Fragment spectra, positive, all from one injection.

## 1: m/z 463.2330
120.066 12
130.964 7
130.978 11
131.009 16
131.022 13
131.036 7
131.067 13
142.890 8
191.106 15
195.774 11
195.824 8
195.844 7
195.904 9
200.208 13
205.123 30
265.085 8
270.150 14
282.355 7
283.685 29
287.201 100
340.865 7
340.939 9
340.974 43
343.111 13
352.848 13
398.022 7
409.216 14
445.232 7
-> Best ion formula, uncertain: C25H35O8+. Much of the strong signal is not assigned to this ion. tR 9.5 min.

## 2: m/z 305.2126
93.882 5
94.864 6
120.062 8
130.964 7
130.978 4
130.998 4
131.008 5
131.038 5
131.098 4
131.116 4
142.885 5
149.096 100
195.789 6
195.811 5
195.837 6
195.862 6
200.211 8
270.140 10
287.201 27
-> Mass differences fit H2O to 287.201. No formula scored well. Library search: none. tR 9.8 min.

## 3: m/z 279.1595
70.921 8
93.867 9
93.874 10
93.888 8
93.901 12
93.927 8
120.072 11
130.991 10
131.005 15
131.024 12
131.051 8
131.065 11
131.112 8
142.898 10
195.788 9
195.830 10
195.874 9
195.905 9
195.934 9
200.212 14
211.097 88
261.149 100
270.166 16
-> Mass differences fit H2O to 261.149, C5H8 to 211.097. Ranked ion formulas (unconfirmed): C16H23O4+, score 0.42. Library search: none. tR 9.1 min.

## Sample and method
Sample origin: Homo sapiens
MS platform: LTQ Orbitrap
Method: positive ionization, DDA, LTQ Orbitrap
Material: urine
Treatment: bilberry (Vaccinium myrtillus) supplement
Time: 60 min
Study: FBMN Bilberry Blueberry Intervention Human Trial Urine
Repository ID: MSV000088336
